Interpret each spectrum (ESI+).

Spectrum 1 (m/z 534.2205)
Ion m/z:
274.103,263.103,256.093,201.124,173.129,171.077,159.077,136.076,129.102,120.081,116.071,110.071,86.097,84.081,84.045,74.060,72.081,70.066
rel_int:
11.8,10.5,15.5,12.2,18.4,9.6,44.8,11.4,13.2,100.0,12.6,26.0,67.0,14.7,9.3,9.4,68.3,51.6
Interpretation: Low-mass fragments fit 173.129 C8H17N2O2+, 171.077 C7H11N2O3+, 159.077 C6H11N2O3+, 136.076 C8H10NO+, 120.081 C8H10N+, 116.071 C5H10NO2+, 110.071 C5H8N3+, 86.097 C5H12N+, 84.081 C5H10N+, 84.045 C4H6NO+, 74.060 C3H8NO+, 72.081 C4H10N+, 70.066 C4H8N+. Elutes at 148 s.

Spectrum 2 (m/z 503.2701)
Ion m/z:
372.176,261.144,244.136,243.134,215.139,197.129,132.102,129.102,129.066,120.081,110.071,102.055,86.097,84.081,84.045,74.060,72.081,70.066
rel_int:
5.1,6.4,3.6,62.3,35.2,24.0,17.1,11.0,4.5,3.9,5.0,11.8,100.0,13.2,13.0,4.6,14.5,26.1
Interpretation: Ion C22H39N4O9+, likely [M+H]+ of C22H38N4O9; structure open. Elutes at 148 s.
Peaks: m/z 70.066 C4H8N+; m/z 72.081 C4H10N+; m/z 74.060 C3H8NO+; m/z 84.045 C4H6NO+; m/z 84.081 C5H10N+; m/z 86.097 C5H12N+; m/z 102.055 C4H8NO2+; m/z 110.071 C5H8N3+; m/z 129.066 C5H9N2O2+; m/z 129.102 C6H13N2O+; m/z 132.102 C6H14NO2+; m/z 197.129 C10H17N2O2+; m/z 215.139 C10H19N2O3+; m/z 243.134 C11H19N2O4+; m/z 261.144 C11H21N2O5+; m/z 372.176 C16H26N3O7+
Structure candidates for C22H38N4O9 [M+H]+, most likely first: 13% CC(C)CC(N)C(=O)NC(CCC(=O)O)C(=O)NC(CCC(=O)O)C(=O)NC(CC(C)C)C(=O)O; 87% something else

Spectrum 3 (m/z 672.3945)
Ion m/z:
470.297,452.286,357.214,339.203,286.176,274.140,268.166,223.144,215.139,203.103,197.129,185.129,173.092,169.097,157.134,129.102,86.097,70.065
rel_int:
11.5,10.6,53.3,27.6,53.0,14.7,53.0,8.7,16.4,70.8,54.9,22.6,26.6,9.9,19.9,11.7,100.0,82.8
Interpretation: Low-mass fragments fit 173.092 C7H13N2O3+, 169.097 C8H13N2O2+, 157.134 C8H17N2O+, 129.102 C6H13N2O+, 86.097 C5H12N+, 70.065 C4H8N+. Elutes at 149 s.

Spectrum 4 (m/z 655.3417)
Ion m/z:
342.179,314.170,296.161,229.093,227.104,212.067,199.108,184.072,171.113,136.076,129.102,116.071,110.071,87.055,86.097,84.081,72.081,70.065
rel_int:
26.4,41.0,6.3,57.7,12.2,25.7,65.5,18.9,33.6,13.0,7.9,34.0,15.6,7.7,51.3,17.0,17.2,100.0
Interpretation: Ion C28H47N8O10+, likely [M+H]+ of C28H46N8O10; structure open. Class: Polypeptides. Elutes at 149 s.
Peaks: m/z 70.065 C4H8N+; m/z 72.081 C4H10N+; m/z 84.081 C5H10N+; m/z 86.097 C5H12N+; m/z 87.055 C3H7N2O+; m/z 110.071 C5H8N3+; m/z 116.071 C5H10NO2+; m/z 129.102 C6H13N2O+; m/z 136.076 C8H10NO+; m/z 171.113 C8H15N2O2+; m/z 184.072 C7H10N3O3+; m/z 199.108 C9H15N2O3+; m/z 212.067 C8H10N3O4+; m/z 229.093 C8H13N4O4+; m/z 296.161 C14H22N3O4+

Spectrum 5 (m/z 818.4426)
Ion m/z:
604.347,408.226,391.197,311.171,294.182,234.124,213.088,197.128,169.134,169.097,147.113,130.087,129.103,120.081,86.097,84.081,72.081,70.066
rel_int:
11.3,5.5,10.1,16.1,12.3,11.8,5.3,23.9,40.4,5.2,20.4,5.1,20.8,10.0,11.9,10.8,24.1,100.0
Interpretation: [M+H]+ of C38H59N9O11; a weak lead is CC(C)C(N)C(=O)NC(CC(=O)O)C(=O)N1CCCC1C(=O)NC(C(=O)NC(CC(N)=O)C(=O)NC(Cc1ccccc1)C(=O)NC(CCCCN)C(=O)O)C(C)C or something close to it. Elutes at 150 s.
Peaks: m/z 70.066 C4H8N+; m/z 72.081 C4H10N+; m/z 84.081 C5H10N+; m/z 86.097 C5H12N+; m/z 120.081 C8H10N+; m/z 129.103 C6H13N2O+; m/z 130.087 C6H12NO2+; m/z 147.113 C6H15N2O2+; m/z 169.097 C8H13N2O2+; m/z 169.134 C9H17N2O+; m/z 197.128 C10H17N2O2+; m/z 234.124 C12H16N3O2+; m/z 294.182 C15H24N3O3+
Structure candidates for C38H59N9O11 [M+H]+, most likely first: 62% CC(C)C(N)C(=O)NC(CC(=O)O)C(=O)N1CCCC1C(=O)NC(C(=O)NC(CC(N)=O)C(=O)NC(Cc1ccccc1)C(=O)NC(CCCCN)C(=O)O)C(C)C; 38% something else

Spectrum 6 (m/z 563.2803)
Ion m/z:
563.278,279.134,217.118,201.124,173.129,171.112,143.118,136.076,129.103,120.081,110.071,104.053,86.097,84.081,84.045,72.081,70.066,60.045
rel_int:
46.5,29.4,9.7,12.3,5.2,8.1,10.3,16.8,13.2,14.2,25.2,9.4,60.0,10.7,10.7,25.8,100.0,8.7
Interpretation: Ion formula probably C24H40N6NaO8+. Elutes at 151 s.
Peaks: m/z 60.045 C2H6NO+; m/z 70.066 C4H8N+; m/z 72.081 C4H10N+; m/z 84.045 C4H6NO+; m/z 84.081 C5H10N+; m/z 86.097 C5H12N+; m/z 110.071 C5H8N3+; m/z 120.081 C8H10N+; m/z 129.103 C6H13N2O+; m/z 136.076 C8H10NO+; m/z 143.118 C7H15N2O+; m/z 173.129 C8H17N2O2+; m/z 201.124 C9H17N2O3+; m/z 563.278 precursor

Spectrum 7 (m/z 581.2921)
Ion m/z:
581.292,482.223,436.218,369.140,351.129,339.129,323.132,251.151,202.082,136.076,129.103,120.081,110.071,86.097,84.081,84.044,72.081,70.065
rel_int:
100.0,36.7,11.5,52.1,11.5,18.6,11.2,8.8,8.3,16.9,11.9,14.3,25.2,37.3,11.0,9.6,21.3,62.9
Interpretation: Ion formula probably C26H41N6O9+. Another ion of the same compound would help confirm this. Elutes at 148 s.
Peaks: m/z 70.065 C4H8N+; m/z 72.081 C4H10N+; m/z 84.044 C4H6NO+; m/z 84.081 C5H10N+; m/z 86.097 C5H12N+; m/z 110.071 C5H8N3+; m/z 120.081 C8H10N+; m/z 129.103 C6H13N2O+; m/z 136.076 C8H10NO+; m/z 202.082 C7H12N3O4+; m/z 251.151 C12H19N4O2+; m/z 323.132 C9H19N6O7+; m/z 339.129 C14H19N4O6+; m/z 351.129 C15H19N4O6+; m/z 369.140 C15H21N4O7+; m/z 436.218 C20H30N5O6+; m/z 581.292 precursor

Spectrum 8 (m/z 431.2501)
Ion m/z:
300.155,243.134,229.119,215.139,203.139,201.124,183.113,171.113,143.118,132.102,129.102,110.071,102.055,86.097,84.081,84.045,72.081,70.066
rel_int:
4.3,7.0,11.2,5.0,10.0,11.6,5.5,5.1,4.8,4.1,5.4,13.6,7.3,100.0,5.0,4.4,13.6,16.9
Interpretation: [M+H]+ of C19H34N4O7; a weak lead is CCC(C)C(N)C(=O)NC(C)C(=O)NC(C(=O)NC(CCC(=O)O)C(=O)O)C(C)C or something close to it. Elutes at 151 s.
Peaks: m/z 70.066 C4H8N+; m/z 72.081 C4H10N+; m/z 84.045 C4H6NO+; m/z 84.081 C5H10N+; m/z 86.097 C5H12N+; m/z 102.055 C4H8NO2+; m/z 110.071 C5H8N3+; m/z 129.102 C6H13N2O+; m/z 132.102 C6H14NO2+; m/z 143.118 C7H15N2O+; m/z 171.113 C8H15N2O2+; m/z 183.113 C9H15N2O2+; m/z 201.124 C9H17N2O3+; m/z 203.139 C9H19N2O3+; m/z 215.139 C10H19N2O3+; m/z 229.119 C10H17N2O4+; m/z 243.134 C11H19N2O4+; m/z 300.155 C13H22N3O5+

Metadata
Source: Mus musculus
Acquired on: Q Exactive
Extract: methanol-water (1:1)
Method: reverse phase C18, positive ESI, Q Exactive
Project: ABX 3D Mouse Plates 1-16
Keywords: 3DMouse
